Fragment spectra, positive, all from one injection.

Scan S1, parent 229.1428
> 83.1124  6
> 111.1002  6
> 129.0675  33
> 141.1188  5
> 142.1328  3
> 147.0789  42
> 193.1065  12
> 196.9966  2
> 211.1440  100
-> Ion formula probably C12H21O4+. A better scan would help confirm this. Some main peaks are unassigned, so the spectrum may be mixed. It comes off at 7.6 min.

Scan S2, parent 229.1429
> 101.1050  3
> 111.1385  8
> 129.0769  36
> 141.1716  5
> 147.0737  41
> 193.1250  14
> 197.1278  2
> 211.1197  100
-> Ion formula C12H21O4+; adduct and structure open. A better scan would help confirm this. Some main peaks are unassigned, so the spectrum may be mixed. It comes off at 7.7 min.

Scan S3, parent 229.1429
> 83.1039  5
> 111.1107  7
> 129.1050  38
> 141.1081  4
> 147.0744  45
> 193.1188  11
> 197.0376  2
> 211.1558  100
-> Ion formula probably C12H21O4+. A better scan would help confirm this. Some main peaks are unassigned, so the spectrum may be mixed. It comes off at 7.7 min.

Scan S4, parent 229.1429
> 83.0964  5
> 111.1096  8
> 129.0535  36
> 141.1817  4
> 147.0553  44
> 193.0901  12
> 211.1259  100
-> Ion formula probably C12H21O4+. A better scan would help confirm this. Some main peaks are unassigned, so the spectrum may be mixed. It comes off at 7.6 min.

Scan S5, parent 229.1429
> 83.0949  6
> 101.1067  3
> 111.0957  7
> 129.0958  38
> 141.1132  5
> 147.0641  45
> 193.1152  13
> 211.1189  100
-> Ion formula probably C12H21O4+. A better scan would help confirm this. Some main peaks are unassigned, so the spectrum may be mixed. It comes off at 7.6 min.

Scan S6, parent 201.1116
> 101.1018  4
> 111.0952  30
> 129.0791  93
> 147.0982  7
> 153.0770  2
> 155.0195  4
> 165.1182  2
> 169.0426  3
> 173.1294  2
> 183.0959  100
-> Ion formula probably C10H17O4+. A better scan would help confirm this. Some main peaks are unassigned, so the spectrum may be mixed. It comes off at 7.6 min.

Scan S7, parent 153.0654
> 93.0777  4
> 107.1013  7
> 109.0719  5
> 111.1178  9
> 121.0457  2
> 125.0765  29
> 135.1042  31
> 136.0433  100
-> Ion formula probably C7H9N2O2+. A better scan would help confirm this. Some main peaks are unassigned, so the spectrum may be mixed. It comes off at 7.5 min.

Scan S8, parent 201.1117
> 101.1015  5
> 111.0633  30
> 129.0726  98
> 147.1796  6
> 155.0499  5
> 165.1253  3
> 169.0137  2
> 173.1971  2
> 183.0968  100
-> Ion formula probably C10H17O4+. A better scan would help confirm this. Some main peaks are unassigned, so the spectrum may be mixed. It comes off at 7.7 min.

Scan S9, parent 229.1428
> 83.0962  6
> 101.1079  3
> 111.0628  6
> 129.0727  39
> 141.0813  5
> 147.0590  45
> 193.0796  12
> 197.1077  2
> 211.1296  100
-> Ion formula probably C12H21O4+. A better scan would help confirm this. It comes off at 7.7 min.

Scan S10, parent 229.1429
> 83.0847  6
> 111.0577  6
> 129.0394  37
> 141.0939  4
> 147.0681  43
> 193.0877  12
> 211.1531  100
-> Ion formula probably C12H21O4+. A better scan would help confirm this. Some main peaks are unassigned, so the spectrum may be mixed. It comes off at 7.6 min.

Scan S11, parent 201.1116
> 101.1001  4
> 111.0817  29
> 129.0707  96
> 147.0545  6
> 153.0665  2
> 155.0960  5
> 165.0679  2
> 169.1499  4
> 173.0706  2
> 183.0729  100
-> Ion formula probably C10H17O4+. A better scan would help confirm this. Confidence 0.70. It comes off at 7.7 min.
Peaks: m/z 111.0817 C7H11O+ loss of C3H6O3; m/z 129.0707 C10H9+ loss of H8O4

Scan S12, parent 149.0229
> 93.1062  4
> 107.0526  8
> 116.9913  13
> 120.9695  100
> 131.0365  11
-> Likely inorganic or metal-containing ion. Confidence 0.80. It comes off at 7.6 min.

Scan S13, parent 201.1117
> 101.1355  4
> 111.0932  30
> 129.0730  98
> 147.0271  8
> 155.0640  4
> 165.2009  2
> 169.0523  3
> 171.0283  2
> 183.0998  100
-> Ion formula probably C10H17O4+. A better scan would help confirm this. Some main peaks are unassigned, so the spectrum may be mixed. It comes off at 7.6 min.

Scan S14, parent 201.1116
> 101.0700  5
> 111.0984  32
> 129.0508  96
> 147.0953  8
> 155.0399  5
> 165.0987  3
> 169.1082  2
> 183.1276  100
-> Ion formula probably C10H17O4+. A better scan would help confirm this. Some main peaks are unassigned, so the spectrum may be mixed. It comes off at 7.6 min.

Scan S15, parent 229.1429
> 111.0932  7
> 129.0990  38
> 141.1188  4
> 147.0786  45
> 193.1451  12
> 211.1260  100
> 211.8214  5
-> Ion formula probably C12H21O4+. A better scan would help confirm this. Some main peaks are unassigned, so the spectrum may be mixed. It comes off at 7.6 min.

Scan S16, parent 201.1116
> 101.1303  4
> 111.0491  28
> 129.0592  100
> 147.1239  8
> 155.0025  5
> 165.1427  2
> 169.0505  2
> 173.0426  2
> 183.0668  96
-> Ion formula probably C10H17O4+. Some main peaks are unassigned, so the spectrum may be mixed. It comes off at 7.6 min.

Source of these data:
Organism: Homo sapiens
MS platform: LTQ Orbitrap Velos (Thermo Scientific)
Study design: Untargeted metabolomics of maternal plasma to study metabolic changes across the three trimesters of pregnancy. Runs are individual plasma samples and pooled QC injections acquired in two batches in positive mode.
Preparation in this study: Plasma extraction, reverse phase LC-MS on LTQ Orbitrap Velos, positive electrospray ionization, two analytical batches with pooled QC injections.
Material: maternal plasma
Study: MetaboLights MTBLS146 - GNPS Pregnancy-Induced Metabolic Phenotype Variations in Maternal Plasma
